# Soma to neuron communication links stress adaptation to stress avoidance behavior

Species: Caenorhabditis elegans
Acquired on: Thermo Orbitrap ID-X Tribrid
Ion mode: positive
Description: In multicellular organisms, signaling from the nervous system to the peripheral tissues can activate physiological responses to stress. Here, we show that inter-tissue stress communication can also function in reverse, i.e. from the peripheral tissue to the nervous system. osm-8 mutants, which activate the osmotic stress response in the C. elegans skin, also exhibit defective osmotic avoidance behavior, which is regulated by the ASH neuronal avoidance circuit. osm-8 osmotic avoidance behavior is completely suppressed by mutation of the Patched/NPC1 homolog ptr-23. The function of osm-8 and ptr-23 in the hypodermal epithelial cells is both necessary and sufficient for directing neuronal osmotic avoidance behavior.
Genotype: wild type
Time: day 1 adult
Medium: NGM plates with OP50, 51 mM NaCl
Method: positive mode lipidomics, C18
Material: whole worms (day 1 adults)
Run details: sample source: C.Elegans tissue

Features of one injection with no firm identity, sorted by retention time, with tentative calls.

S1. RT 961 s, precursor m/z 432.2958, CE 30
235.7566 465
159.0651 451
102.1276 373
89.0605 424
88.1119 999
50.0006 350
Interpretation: Best ion formula, uncertain: C22H42NO7+. A better scan would help confirm this. Estimated probability 0.71. The spectrum may be mixed.
Peak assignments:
159.0651: C7H11O4+
102.1276: C6H16N+
89.0605: C4H9O2+
88.1119: C5H14N+

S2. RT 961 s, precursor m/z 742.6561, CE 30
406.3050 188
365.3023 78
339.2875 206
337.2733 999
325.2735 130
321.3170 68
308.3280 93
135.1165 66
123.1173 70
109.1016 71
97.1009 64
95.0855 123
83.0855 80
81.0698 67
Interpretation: Small ions: 135.1165 C10H15+, 97.1009 C7H13+, 95.0855 C7H11+, 83.0855 C6H11+, 81.0698 C6H9+. The spectrum may be mixed.

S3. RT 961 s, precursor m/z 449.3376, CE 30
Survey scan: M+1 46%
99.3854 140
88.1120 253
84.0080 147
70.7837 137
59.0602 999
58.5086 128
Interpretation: Best ion formula, uncertain: C26H45N2O4+. A better scan would help confirm this. Estimated probability 0.89.
Peak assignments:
88.1120: C5H14N+
84.0080: C3H2NO2+
59.0602: C2H7N2+

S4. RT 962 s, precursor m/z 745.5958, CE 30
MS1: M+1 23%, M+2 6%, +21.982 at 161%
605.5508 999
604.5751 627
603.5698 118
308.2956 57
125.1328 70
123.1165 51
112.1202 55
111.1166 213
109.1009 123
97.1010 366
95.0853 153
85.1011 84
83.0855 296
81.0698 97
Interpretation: Ion formula C42H83NO7P+; adduct and structure open. Class: Glycerophospholipids. The selected precursor is its M+1 isotope peak. Estimated probability 0.94.

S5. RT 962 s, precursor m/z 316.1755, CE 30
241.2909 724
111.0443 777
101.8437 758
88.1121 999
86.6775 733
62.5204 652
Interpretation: Best ion formula, uncertain: C15H26NO6+. Another ion of the same compound would help confirm this. Some main peaks are unassigned, so the spectrum may be mixed. The spectrum may be mixed.

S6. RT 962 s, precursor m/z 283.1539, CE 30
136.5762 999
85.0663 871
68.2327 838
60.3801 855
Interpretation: Best ion formula, uncertain: C15H23O5+. A better scan would help confirm this. Some main peaks are unassigned, so the spectrum may be mixed. The spectrum may be mixed.

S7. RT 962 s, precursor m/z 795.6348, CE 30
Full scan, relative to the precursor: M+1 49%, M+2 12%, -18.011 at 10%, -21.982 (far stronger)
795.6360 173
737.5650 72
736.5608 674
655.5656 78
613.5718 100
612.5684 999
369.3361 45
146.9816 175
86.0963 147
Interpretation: Ion C44H89N2NaO6P+, likely [M+Na]+ of C44H89N2O6P; structure open. Class: Sphingolipids. Estimated probability 0.77.
Peak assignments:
795.6360: C44H89N2NaO6P+ precursor
736.5608: C41H80NNaO6P+ (C3H9N lost)
612.5684: C39H75NNaO2+
146.9816: C2H5NaO4P+
86.0963: C5H12N+

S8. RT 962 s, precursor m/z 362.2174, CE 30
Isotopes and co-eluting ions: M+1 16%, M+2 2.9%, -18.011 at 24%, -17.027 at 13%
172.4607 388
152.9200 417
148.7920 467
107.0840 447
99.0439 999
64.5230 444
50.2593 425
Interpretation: Best ion formula, uncertain: C17H32NO7+. A better scan would help confirm this. Some main peaks are unassigned, so the spectrum may be mixed.

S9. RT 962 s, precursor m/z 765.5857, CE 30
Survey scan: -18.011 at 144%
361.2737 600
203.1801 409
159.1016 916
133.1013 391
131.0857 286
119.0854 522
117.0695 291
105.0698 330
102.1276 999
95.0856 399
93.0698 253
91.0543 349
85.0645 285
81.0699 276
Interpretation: Best ion formula, uncertain: C48H78NO6+. The selected precursor is its M+1 isotope peak. Estimated probability 0.89.

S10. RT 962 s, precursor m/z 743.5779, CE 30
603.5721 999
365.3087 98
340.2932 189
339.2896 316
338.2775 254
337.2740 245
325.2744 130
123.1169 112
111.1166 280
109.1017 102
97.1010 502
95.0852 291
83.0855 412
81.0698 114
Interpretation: Best ion formula, uncertain: C42H81NO7P+. The selected precursor is its M+1 isotope peak. Estimated probability 0.75.

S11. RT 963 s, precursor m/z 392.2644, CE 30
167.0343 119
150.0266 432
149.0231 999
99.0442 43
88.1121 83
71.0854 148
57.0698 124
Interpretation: Best ion formula, uncertain: C19H38NO7+. Another ion of the same compound would help confirm this. Estimated probability 0.75. The spectrum may be mixed.
Peak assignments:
167.0343: C8H7O4+
149.0231: C8H5O3+
99.0442: C5H7O2+
88.1121: C5H14N+
71.0854: C5H11+
57.0698: C4H9+

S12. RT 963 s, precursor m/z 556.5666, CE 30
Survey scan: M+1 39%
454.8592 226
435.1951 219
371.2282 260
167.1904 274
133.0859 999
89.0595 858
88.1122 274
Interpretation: Best ion formula, uncertain: C35H74NO3+. A better scan would help confirm this. Estimated probability 0.81.
Chance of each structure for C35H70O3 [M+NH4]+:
35-hydroxypentatriacontanoic acid, O=C(O)CCCCCCCCCCCCCCCCCCCCCCCCCCCCCCCCCCO 0.07
CCCCCCCCCCCCCCCCC(O)C(C)CC(C)CC(C)CC(C)CC(C)CC(C)C(=O)O (in silico) 0.03
something else 0.90
Peak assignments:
88.1122: C5H14N+

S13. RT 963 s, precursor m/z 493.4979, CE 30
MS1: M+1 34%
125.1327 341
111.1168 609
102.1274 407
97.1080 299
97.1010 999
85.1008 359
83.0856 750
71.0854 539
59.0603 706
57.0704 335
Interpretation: Best ion formula, uncertain: C33H65O2+. Another ion of the same compound would help confirm this. Estimated probability 0.76.
Peak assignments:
125.1327: C9H17+
111.1168: C8H15+
97.1010: C7H13+
85.1008: C6H13+
83.0856: C6H11+
71.0854: C5H11+
57.0704: C4H9+

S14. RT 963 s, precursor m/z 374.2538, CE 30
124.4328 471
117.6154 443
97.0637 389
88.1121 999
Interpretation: Best ion formula, uncertain: C19H36NO6+. Estimated probability 0.66. The spectrum may be mixed.
Peak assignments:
97.0637: C6H9O+
88.1121: C5H14N+

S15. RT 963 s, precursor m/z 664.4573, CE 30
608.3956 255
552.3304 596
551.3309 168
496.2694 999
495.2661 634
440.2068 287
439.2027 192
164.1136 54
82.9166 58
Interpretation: Ion formula C42H64O4P+; adduct and structure open. The selected precursor is its M+1 isotope peak. The spectrum may be mixed.
